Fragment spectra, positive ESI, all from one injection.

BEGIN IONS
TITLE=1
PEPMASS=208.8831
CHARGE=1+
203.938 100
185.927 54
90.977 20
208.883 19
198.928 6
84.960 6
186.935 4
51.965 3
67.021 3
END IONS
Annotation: Likely inorganic or metal-containing ion. (p = 0.80). Observed at 403 s.

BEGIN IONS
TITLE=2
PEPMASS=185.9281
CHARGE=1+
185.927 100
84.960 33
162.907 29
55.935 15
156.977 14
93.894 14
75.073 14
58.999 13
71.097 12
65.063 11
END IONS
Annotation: Likely inorganic or metal-containing ion. (p = 0.65). Observed at 452 s.

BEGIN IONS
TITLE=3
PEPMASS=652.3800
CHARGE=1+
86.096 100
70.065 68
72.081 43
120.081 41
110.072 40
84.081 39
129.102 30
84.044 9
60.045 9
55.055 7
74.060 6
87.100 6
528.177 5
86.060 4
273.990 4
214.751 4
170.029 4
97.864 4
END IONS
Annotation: No confident formula. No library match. Observed at 603 s.

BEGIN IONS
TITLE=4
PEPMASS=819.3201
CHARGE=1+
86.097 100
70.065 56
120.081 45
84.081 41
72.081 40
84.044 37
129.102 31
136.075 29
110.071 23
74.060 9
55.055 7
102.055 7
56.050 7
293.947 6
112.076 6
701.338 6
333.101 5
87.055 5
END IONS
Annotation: No confident formula. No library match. Observed at 606 s.

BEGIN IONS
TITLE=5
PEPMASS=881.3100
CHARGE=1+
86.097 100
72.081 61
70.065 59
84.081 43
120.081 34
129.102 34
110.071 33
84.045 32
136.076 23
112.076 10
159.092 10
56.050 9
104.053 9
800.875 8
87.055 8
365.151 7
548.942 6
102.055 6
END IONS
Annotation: No confident formula. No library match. Observed at 609 s.

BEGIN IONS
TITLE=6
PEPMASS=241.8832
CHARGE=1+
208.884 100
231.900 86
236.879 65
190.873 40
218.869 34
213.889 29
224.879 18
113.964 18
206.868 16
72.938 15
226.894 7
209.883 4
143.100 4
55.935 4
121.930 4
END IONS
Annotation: Likely inorganic or metal-containing ion. (p = 0.80). Observed at 611 s.

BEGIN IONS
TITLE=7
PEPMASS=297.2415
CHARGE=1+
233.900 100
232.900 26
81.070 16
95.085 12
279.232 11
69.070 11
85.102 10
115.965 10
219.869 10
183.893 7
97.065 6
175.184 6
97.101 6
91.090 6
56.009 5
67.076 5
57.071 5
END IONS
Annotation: Precursor loses H2O to 279.232. Fragments: 279.232 C18H31O2+, 97.065 C6H9O+, 95.085 C7H11+, 85.102 C6H13+, 81.070 C6H9+, 69.070 C5H9+. Ion formula probably C18H33O3+. Some main peaks are unassigned, so the spectrum may be mixed. Observed at 625 s.

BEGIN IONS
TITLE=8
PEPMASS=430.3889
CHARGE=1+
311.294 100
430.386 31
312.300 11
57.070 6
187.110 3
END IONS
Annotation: Ion formula probably C25H52NO4+. (p = 0.87). Observed at 633 s.
Structure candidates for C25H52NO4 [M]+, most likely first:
- 0.27 bis(2-hydroxyethyl)-methyl-(2-octadecanoyloxyethyl)azanium, CCCCCCCCCCCCCCCCCC(=O)OCC[N+](C)(CCO)CCO
- 0.73 something else

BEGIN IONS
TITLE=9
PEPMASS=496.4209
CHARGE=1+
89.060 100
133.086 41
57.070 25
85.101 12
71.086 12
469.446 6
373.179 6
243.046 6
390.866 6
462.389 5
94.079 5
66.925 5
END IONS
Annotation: Tentatively 3,6,9,12,15,18-Hexaoxadotriacontan-1-ol, CCCCCCCCCCCCCCOCCOCCOCCOCCOCCOCCO or a related isomer (C26H54O7, [M+NH4]+). (p = 0.52). Observed at 647 s.
Structure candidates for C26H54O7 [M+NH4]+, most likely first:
- 0.34 3,6,9,12,15,18-Hexaoxadotriacontan-1-ol, CCCCCCCCCCCCCCOCCOCCOCCOCCOCCOCCO
- 0.66 something else

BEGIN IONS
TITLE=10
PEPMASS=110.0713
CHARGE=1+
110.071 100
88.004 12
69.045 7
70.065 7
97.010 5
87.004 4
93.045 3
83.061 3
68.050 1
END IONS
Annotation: Precursor loses NH3 to 93.045, HCN to 83.061. Ion formula probably C5H8N3+. Possibly formed in the source. Observed at 730 s.

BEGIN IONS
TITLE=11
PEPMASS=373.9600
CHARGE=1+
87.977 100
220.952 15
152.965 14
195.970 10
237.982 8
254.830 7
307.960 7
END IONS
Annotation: Likely inorganic or metal-containing ion. (p = 0.80). Observed at 795 s.

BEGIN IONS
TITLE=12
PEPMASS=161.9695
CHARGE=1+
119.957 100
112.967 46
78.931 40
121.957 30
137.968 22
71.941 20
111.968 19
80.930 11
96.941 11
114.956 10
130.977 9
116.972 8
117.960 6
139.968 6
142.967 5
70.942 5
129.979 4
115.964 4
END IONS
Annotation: Likely inorganic or metal-containing ion. (p = 0.80). Observed at 837 s.

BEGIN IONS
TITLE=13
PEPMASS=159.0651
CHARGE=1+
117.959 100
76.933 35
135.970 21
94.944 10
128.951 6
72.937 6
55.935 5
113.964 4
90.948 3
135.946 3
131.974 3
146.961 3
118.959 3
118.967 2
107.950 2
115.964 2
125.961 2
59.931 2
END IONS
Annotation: Likely inorganic or metal-containing ion. (p = 0.80). Observed at 848 s.

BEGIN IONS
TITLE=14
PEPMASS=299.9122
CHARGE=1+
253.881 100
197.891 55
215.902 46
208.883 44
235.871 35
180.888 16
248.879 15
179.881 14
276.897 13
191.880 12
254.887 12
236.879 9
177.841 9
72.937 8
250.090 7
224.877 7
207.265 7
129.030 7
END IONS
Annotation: Likely inorganic or metal-containing ion. (p = 0.80). Observed at 850 s.

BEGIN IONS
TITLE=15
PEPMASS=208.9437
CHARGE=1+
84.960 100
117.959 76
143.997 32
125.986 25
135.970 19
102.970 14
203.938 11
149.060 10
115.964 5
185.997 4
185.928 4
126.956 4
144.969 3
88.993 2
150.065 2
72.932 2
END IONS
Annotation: Likely inorganic or metal-containing ion. (p = 0.80). Observed at 853 s.

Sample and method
Mass spectrometer: Q Exactive
Study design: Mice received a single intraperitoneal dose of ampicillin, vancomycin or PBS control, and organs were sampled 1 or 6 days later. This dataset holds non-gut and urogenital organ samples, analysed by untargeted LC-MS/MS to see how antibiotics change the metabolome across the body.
Run type: blank
Data set: ABX 3D Mouse Plates 22-28
Tags: 3DMouse
Repository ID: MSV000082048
